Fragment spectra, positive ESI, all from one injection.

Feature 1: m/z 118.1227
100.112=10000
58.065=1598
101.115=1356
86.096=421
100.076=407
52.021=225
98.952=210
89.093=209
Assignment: Ion formula probably C6H16NO+. This spectrum alone may not be enough to confirm it. Observed at 18.5 min.
Assigned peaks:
- 58.065: C3H8N+ (loss of C3H8O)
- 86.096: C5H12N+ (loss of CH4O)
- 100.112: C6H14N+ (loss of H2O)

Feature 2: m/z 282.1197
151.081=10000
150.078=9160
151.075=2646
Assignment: Ion formula C11H16N5O4+; adduct and structure open. Class: Purine nucleosides. Observed at 20.7 min.
Assigned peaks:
- 150.078: C6H8N5+ (loss of C5H8O4)

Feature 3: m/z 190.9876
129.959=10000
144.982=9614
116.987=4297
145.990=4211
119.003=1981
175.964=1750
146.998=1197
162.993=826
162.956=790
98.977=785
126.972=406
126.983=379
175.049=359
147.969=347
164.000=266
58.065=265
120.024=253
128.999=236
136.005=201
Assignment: Probably not a sample metabolite as such: iron adduct ion, FeC4H9NO4+. Observed at 21.6 min.

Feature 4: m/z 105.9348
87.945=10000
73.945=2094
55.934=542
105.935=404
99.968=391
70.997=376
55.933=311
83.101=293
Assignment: Reads as inorganic or metal-containing ion. Observed at 16.7 min.

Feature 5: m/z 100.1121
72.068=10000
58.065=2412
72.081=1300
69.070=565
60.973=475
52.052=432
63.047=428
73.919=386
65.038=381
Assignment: Likely formula C6H13N ([M+H]+, ion C6H14N+). Some main peaks are unassigned, so the spectrum may be mixed. Observed at 19.1 min.

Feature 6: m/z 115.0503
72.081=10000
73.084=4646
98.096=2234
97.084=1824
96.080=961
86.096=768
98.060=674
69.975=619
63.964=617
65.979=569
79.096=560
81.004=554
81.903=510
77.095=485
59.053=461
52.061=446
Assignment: Likely formula C4H6N2O2 ([M+H]+, ion C4H7N2O2+). Some main peaks are unassigned, so the spectrum may be mixed. Observed at 17.7 min.

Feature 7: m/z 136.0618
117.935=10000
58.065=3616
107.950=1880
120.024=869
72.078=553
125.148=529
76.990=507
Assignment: Ion formula probably C5H6N5+. Some main peaks are unassigned, so the spectrum may be mixed. Observed at 19.9 min.

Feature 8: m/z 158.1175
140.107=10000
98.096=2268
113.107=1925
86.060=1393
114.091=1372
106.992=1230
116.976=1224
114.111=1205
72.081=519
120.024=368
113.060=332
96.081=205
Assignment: Likely formula C8H15NO2 ([M+H]+, ion C8H16NO2+). Observed at 18.0 min.
Assigned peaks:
- 72.081: C4H10N+ (loss of C4H6O2)
- 86.060: C4H8NO+ (loss of C4H8O)
- 98.096: C6H12N+ (loss of C2H4O2)
- 114.091: C6H12NO+ (loss of C2H4O)
- 140.107: C8H14NO+ (loss of H2O)

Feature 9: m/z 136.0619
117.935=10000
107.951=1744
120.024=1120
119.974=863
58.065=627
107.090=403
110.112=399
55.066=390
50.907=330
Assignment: Ion formula probably C5H6N5+. Some main peaks are unassigned, so the spectrum may be mixed. Observed at 21.7 min.

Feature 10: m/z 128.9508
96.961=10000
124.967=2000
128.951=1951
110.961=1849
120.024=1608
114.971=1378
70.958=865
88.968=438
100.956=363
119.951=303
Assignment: Reads as inorganic or metal-containing ion. Observed at 16.6 min.

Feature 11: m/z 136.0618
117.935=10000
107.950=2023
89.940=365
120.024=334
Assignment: Ion formula probably C5H6N5+. Some main peaks are unassigned, so the spectrum may be mixed. Observed at 17.2 min.

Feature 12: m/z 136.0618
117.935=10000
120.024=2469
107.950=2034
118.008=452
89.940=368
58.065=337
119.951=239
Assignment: Ion formula probably C5H6N5+. Some main peaks are unassigned, so the spectrum may be mixed. Observed at 18.3 min.

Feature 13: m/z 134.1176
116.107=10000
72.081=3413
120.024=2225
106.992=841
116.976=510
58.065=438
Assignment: Ion formula probably C6H16NO2+. This spectrum alone may not be enough to confirm it. Observed at 18.4 min.
Assigned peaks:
- 58.065: C3H8N+ (loss of C3H8O2)
- 72.081: C4H10N+ (loss of C2H6O2)
- 116.107: C6H14NO+ (loss of H2O)

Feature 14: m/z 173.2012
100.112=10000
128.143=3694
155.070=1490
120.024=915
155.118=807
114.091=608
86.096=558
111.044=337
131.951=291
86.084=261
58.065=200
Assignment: Likely formula C10H24N2 ([M+H]+, ion C10H25N2+). Class: Organonitrogen compounds. Observed at 18.5 min.
Assigned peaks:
- 86.096: C5H12N+ (loss of C5H13N)
- 100.112: C6H14N+ (loss of C4H11N)
- 128.143: C8H18N+ (loss of C2H7N)

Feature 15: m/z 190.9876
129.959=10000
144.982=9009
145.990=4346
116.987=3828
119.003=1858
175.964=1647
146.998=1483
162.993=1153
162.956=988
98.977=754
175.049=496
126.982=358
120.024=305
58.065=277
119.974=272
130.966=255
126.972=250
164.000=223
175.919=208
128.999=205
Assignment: Probably not a sample metabolite as such: iron adduct ion, FeC4H9NO4+. Observed at 20.0 min.

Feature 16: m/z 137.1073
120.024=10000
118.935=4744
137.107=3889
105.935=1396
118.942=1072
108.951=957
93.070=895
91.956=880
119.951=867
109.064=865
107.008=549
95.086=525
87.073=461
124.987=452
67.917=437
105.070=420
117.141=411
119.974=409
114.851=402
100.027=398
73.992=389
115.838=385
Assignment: Ion formula probably C8H13N2+. Some main peaks are unassigned, so the spectrum may be mixed. Observed at 16.7 min.

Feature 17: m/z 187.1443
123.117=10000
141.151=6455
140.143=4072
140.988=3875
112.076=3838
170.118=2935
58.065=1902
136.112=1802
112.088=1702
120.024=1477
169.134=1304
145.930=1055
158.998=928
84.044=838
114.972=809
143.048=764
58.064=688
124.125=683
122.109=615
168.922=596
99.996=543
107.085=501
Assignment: Likely formula C9H18N2O2 ([M+H]+, ion C9H19N2O2+). Observed at 20.2 min.

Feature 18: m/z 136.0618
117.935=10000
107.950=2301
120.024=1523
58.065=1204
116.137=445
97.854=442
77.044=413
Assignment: Ion formula probably C5H6N5+. Some main peaks are unassigned, so the spectrum may be mixed. Observed at 18.8 min.

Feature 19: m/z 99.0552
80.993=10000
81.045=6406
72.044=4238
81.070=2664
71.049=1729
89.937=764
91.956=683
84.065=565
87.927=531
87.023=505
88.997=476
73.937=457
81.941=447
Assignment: Likely formula C4H6N2O ([M+H]+, ion C4H7N2O+). Observed at 16.6 min.

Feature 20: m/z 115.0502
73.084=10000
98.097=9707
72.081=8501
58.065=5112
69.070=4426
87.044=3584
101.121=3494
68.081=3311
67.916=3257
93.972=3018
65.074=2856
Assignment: Ion formula probably C4H7N2O2+. Some main peaks are unassigned, so the spectrum may be mixed. Observed at 18.3 min.

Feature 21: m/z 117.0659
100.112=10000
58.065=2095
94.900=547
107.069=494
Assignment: Likely formula C4H8N2O2 ([M+H]+, ion C4H9N2O2+). Some main peaks are unassigned, so the spectrum may be mixed. Observed at 20.2 min.

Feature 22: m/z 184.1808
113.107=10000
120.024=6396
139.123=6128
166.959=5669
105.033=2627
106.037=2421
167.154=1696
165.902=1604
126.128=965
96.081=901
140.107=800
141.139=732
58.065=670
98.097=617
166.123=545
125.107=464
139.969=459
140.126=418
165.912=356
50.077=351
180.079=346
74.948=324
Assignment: Ion formula probably C10H22N3+. This spectrum alone may not be enough to confirm it. Observed at 18.4 min.

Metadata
Source given for the study: environmental samples
Mass spectrometer: LTQ Orbitrap Velos Pro
Treatment: DBNPA biocide
Microcosm type: biotic
Setting: West Elk stream
Time: day 21
Material: stream water
Health: hydraulic fracturing unimpacted
Title: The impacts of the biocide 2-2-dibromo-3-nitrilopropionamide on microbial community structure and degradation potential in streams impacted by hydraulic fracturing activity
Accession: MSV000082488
